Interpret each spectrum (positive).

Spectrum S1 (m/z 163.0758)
(163.0742 1.000) "C10H11O2+ (precursor)"; (105.0321 0.495) "C7H5O+ loss of C3H6O"; (156.0320 0.104); (107.0659 0.097); (106.0415 0.079)
Result: Best ion formula, uncertain: C10H11O2+. May be an in-source fragment. Confidence 0.83. It comes off at 284 s.

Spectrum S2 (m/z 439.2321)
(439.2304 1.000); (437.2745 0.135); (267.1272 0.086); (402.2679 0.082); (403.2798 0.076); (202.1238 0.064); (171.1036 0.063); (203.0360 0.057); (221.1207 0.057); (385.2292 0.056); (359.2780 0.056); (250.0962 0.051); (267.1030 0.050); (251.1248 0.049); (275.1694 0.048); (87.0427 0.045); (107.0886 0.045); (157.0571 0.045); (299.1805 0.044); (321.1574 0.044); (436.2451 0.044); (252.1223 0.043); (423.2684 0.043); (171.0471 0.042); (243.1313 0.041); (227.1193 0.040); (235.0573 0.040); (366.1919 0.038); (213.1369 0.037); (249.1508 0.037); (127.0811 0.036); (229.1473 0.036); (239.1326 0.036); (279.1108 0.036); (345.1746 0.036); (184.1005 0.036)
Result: Losses from the precursor: SO3 to 359.2780. By mass alone: 87.0427 C4H7O2+. It comes off at 277 s.

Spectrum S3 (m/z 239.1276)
(163.0743 1.000) "C10H11O2+ loss of C3H8O2"; (105.0350 0.288) "C7H5O+ loss of C6H14O3"; (239.1309 0.142); (164.0611 0.092); (193.1169 0.078); (163.0295 0.062); (205.1504 0.062); (125.0956 0.056) "C8H13O+ loss of C5H6O3"; (165.0941 0.055); (206.0253 0.052); (164.0864 0.050); (99.0800 0.049) "C6H11O+ loss of C7H8O3"; (203.1474 0.048); (123.0440 0.045) "C7H7O2+ loss of C6H12O2"; (204.0903 0.045); (217.0752 0.043); (112.9308 0.042); (190.0339 0.041); (151.0370 0.039); (102.0625 0.038); (176.0275 0.037); (189.0511 0.036); (181.0934 0.036); (111.1026 0.034); (175.1524 0.030); (236.9871 0.030); (106.0400 0.029); (137.1394 0.026); (118.0845 0.023); (117.0932 0.021)
Result: C13H19O4+; most likely C13H18O4 as [M+H]+. No structure assigned. Class: Benzene and substituted derivatives. A better scan would help confirm this. Confidence 0.93. It comes off at 278 s.
Candidates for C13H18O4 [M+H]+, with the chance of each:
- 1-(2-hydroxypropoxy)propan-2-yl benzoate, CC(O)COCC(C)OC(=O)c1ccccc1 (30%)
- 3-(3-hydroxypropoxy)propyl benzoate, O=C(OCCCOCCCO)c1ccccc1 (11%)
- 2-(2-hydroxypropoxy)propyl benzoate, CC(O)COC(C)COC(=O)c1ccccc1 (5%)
- 1-(1-hydroxypropan-2-yloxy)propan-2-yl benzoate, CC(CO)OCC(C)OC(=O)c1ccccc1 (5%)
- 2-(1-hydroxypropan-2-yloxy)propyl benzoate, CC(CO)OC(C)COC(=O)c1ccccc1 (3%)
- something else (46%)

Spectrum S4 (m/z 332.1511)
(149.0597 1.000) "C9H9O2+ loss of C9H13NO3"; (165.0582 0.243); (105.0284 0.177); (195.1543 0.116); (161.1321 0.113) "C12H17+ loss of C6H5NO5"; (87.0491 0.110); (249.1388 0.110); (297.1592 0.110); (314.2824 0.103); (125.0582 0.095) "C7H9O2+"; (151.0928 0.088); (314.2342 0.088); (147.1135 0.083); (162.0812 0.083); (277.2161 0.083); (228.2015 0.078); (313.2115 0.077); (247.1270 0.075); (314.1675 0.075); (149.0133 0.074); (193.0992 0.074) "C15H13+ loss of C3H9NO5"; (311.1826 0.070); (191.0479 0.069); (315.0904 0.067); (166.0879 0.064) "C9H12NO2+ loss of C9H10O3"; (295.1936 0.064); (312.2295 0.063); (194.1276 0.061); (287.0874 0.061); (276.1940 0.059); (272.1479 0.058); (297.2510 0.056); (263.0745 0.052); (145.0780 0.050); (312.1379 0.044); (183.1059 0.034)
Result: The ion is C18H22NO5+. A better scan would help confirm this. Confidence 0.96. It comes off at 274 s.
Candidates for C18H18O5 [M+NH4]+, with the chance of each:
- Diethylene glycol dibenzoate, O=C(OCCOCCOC(=O)c1ccccc1)c1ccccc1 (30%)
- something else (70%)

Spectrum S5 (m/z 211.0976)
(149.0589 1.000) "C9H9O2+ loss of C2H6O2"; (105.0378 0.517); (211.0989 0.240) "C11H15O4+ (precursor)"; (125.0622 0.118); (171.0936 0.107); (171.0379 0.101); (150.0622 0.099); (126.0582 0.097); (109.1069 0.094); (119.0859 0.094) "C9H11+ loss of C2H4O4"; (195.1043 0.094); (193.1492 0.092); (187.0288 0.088); (192.1412 0.082); (175.1589 0.079); (153.1274 0.071); (149.9921 0.039)
Result: Best ion formula, uncertain: C11H15O4+. Confidence 0.53. It comes off at 284 s.
Candidates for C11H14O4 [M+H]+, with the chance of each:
- 2-(2-Hydroxyethoxy)ethyl benzoate, O=C(OCCOCCO)c1ccccc1 (46%)
- something else (54%)

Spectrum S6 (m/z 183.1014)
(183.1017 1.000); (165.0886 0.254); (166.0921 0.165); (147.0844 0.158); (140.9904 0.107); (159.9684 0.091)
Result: Best ion formula, uncertain: C10H15O3+. It comes off at 280 s.

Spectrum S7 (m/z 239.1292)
(163.0765 1.000) "C10H11O2+ loss of C3H8O2"; (105.0364 0.225); (164.0781 0.172); (117.0913 0.144) "C6H13O2+ loss of C7H6O2"; (239.1264 0.079) "C13H19O4+ (precursor)"; (171.0677 0.073); (125.1016 0.064); (227.9995 0.055); (85.1001 0.054) "C6H13+ loss of C7H6O4"; (98.9752 0.051); (193.1562 0.044); (178.0901 0.043); (125.0602 0.041) "C7H9O2+ loss of C6H10O2"; (83.0865 0.040) "C6H11+ loss of C7H8O4"
Result: C13H19O4+; most likely C13H18O4 as [M+H]+. No structure assigned. Class: Benzene and substituted derivatives. A better scan would help confirm this. Confidence 0.93. It comes off at 277 s.
Candidates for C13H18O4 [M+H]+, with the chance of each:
- 1-(2-hydroxypropoxy)propan-2-yl benzoate, CC(O)COCC(C)OC(=O)c1ccccc1 (17%)
- 1-(1-hydroxypropan-2-yloxy)propan-2-yl benzoate, CC(CO)OCC(C)OC(=O)c1ccccc1 (8%)
- 2-(2-hydroxypropoxy)propyl benzoate, CC(O)COC(C)COC(=O)c1ccccc1 (8%)
- 3-(3-hydroxypropoxy)propyl benzoate, O=C(OCCCOCCCO)c1ccccc1 (5%)
- 2-(1-hydroxypropan-2-yloxy)propyl benzoate, CC(CO)OC(C)COC(=O)c1ccccc1 (4%)
- something else (58%)

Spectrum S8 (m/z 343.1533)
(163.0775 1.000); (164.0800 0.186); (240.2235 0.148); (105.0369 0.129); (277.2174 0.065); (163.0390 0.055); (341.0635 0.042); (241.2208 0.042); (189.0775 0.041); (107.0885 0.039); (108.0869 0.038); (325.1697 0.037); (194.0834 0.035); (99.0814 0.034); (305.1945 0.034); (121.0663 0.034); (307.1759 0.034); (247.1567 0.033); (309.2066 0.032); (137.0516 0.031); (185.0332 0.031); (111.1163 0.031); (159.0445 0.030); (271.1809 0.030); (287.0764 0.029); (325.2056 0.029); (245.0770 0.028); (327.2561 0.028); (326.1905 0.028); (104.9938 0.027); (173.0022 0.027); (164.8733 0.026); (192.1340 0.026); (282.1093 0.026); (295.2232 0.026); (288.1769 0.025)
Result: The ion is C20H23O5+. Some main peaks are unassigned, so the spectrum may be mixed. It comes off at 277 s.

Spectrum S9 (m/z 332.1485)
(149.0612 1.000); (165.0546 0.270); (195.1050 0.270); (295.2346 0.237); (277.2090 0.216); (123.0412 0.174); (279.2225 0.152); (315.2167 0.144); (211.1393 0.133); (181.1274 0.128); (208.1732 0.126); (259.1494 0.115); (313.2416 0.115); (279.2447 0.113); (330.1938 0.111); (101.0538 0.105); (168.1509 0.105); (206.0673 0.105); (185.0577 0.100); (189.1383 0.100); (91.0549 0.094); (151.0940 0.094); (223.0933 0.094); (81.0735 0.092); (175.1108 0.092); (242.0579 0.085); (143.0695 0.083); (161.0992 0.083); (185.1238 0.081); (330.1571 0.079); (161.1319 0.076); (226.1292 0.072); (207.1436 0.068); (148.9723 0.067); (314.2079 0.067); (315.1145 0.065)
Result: Best ion formula, uncertain: C18H22NO5+. It comes off at 280 s.

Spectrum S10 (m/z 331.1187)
(165.0555 1.000) "C9H9O3+ loss of C9H10O3"; (149.0589 0.668) "C9H9O2+ loss of C9H10O4"; (121.0310 0.326); (166.0619 0.141); (150.0675 0.052); (105.0257 0.051); (295.2399 0.041); (277.2188 0.039); (311.2018 0.031); (311.2216 0.031); (316.1228 0.031); (313.0397 0.030); (165.1072 0.030); (289.1306 0.030); (211.1414 0.029); (167.0570 0.028); (259.1940 0.027); (283.1782 0.027); (246.1540 0.026); (213.1177 0.025); (275.2041 0.022); (273.0326 0.022); (321.1873 0.022); (137.0987 0.021); (188.1168 0.021); (267.0911 0.021); (169.1230 0.021); (167.1079 0.020); (106.0399 0.020); (312.2272 0.020); (237.1518 0.020); (187.0346 0.019); (293.2060 0.019); (155.0538 0.019); (227.1373 0.019); (275.0918 0.018)
Result: C18H19O6+; most likely C18H18O6 as [M+H]+. No structure assigned. A better scan would help confirm this. Confidence 0.71. It comes off at 276 s.

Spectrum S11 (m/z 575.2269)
(337.1024 1.000) "C18H18NaO5+"; (365.1366 0.420); (261.1055 0.376); (338.1066 0.264); (262.1123 0.100); (366.1347 0.085); (365.0729 0.084); (573.2824 0.071); (233.0815 0.059) "C13H13O4+"; (261.0688 0.058); (335.1668 0.056); (291.1574 0.054); (367.1374 0.054); (243.1691 0.044); (321.2138 0.043); (363.2155 0.043); (229.0858 0.042); (419.1198 0.041); (227.1329 0.041); (408.0021 0.041); (159.1224 0.040); (231.0109 0.040) "C6H8NaO8+"; (419.2142 0.040); (339.0974 0.039); (572.2562 0.037); (91.0759 0.036); (153.0816 0.036); (573.3520 0.036); (318.1194 0.036); (401.2364 0.035); (379.2195 0.033); (120.0861 0.033); (127.1165 0.033); (337.1950 0.033); (197.1075 0.031); (275.1698 0.031)
Result: C31H36NaO9+; most likely C31H36O9 as [M+Na]+. No structure assigned. Confidence 0.75. It comes off at 274 s.

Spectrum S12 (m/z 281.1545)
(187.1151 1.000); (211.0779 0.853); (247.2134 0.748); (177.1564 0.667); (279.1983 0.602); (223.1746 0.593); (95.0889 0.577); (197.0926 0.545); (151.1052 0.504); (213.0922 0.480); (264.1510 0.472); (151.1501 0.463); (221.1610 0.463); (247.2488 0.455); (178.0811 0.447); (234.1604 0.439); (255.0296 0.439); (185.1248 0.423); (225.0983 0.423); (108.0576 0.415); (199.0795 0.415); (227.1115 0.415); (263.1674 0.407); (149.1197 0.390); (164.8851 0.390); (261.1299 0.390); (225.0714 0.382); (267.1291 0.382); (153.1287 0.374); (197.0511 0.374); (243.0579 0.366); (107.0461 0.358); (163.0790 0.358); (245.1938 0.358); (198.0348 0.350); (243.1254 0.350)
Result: Best ion formula, uncertain: C19H21O2+. A better scan would help confirm this. It comes off at 275 s.

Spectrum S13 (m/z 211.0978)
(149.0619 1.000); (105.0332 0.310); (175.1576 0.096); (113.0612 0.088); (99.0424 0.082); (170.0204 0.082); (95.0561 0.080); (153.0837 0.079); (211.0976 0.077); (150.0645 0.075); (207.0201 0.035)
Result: The ion is C11H15O4+. A better scan would help confirm this. Some main peaks are unassigned, so the spectrum may be mixed. It comes off at 279 s.

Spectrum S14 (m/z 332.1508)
(165.0555 1.000) "C9H9O3+ loss of C9H13NO2"; (149.0609 0.779) "C9H9O2+ loss of C9H13NO3"; (166.0540 0.108); (105.0349 0.093) "C7H5O+"; (150.0630 0.085); (165.0215 0.053); (313.2140 0.051); (295.2257 0.048); (279.2321 0.044); (106.0422 0.040); (277.1981 0.037); (107.0887 0.036); (121.0306 0.035); (203.1208 0.031); (165.1618 0.027); (296.1957 0.027); (121.1064 0.027); (173.1187 0.026); (147.1186 0.026); (229.1526 0.026); (167.0644 0.025); (151.1022 0.024); (297.2257 0.024); (136.8816 0.023); (185.1364 0.023); (189.1212 0.023); (149.0067 0.022); (157.1170 0.021); (241.2037 0.020); (193.0964 0.020); (283.0353 0.020); (137.1272 0.019); (218.1503 0.019); (109.0654 0.019); (99.0239 0.019); (118.0907 0.019)
Result: C18H22NO5+; most likely C18H18O5 as [M+NH4]+. No structure assigned. A better scan would help confirm this. Confidence 0.84. It comes off at 281 s.
Candidates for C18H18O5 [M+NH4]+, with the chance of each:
- Diethylene glycol dibenzoate, O=C(OCCOCCOC(=O)c1ccccc1)c1ccccc1 (43%)
- something else (57%)

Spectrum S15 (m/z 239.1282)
(163.0752 1.000) "C10H11O2+ loss of C3H8O2"; (164.0812 0.213); (105.0394 0.111); (205.1213 0.094); (239.1285 0.085) "C13H19O4+ (precursor)"; (163.0521 0.069); (117.0832 0.061); (163.1199 0.048); (221.1518 0.048); (152.1146 0.046); (223.1604 0.044); (95.0811 0.042); (109.1003 0.040) "C8H13+ loss of C5H6O4"; (127.0835 0.039); (129.9517 0.038); (141.1159 0.036); (149.0565 0.036); (221.1279 0.035); (163.9733 0.016)
Result: C13H19O4+; most likely C13H18O4 as [M+H]+. No structure assigned. A better scan would help confirm this. Confidence 0.77. It comes off at 281 s.

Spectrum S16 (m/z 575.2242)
(337.1028 1.000) "C18H18NaO5+"; (261.1087 0.609) "C13H18NaO4+"; (365.1343 0.574) "C20H22NaO5+"; (338.0979 0.208); (366.1404 0.149); (227.1098 0.094); (337.2172 0.086); (337.0482 0.079); (261.0288 0.074); (305.1778 0.073) "C18H25O4+"; (259.1007 0.071) "C8H19O9+"; (337.1933 0.066); (270.1937 0.064); (262.1136 0.062); (336.9454 0.061); (573.3645 0.059); (290.0745 0.058); (573.3008 0.058); (95.0861 0.057) "C7H11+"; (337.1590 0.057); (413.2206 0.054); (349.0700 0.052); (365.2456 0.052); (265.1429 0.049); (347.1990 0.049); (383.2096 0.049) "C20H31O7+ loss of C11H5NaO2"; (555.3016 0.049); (573.2380 0.049); (209.1548 0.049) "C13H21O2+"; (225.0950 0.048) "C8H17O7+"; (461.2538 0.048); (537.1880 0.048); (218.9529 0.046); (318.1793 0.046); (209.1263 0.045); (249.1357 0.045) "C11H21O6+"
Result: C31H36NaO9+; most likely C31H36O9 as [M+Na]+. No structure assigned. A better scan would help confirm this. Confidence 0.74. It comes off at 276 s.

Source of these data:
Sample origin: Homo sapiens
MS platform: maXis
Sample metadata: clinical group: deceased; extract: 80% methanol; method: reverse phase C18, positive ESI, maXis II; material: skin swab; treatment: decomposition of donor body outdoors
Project: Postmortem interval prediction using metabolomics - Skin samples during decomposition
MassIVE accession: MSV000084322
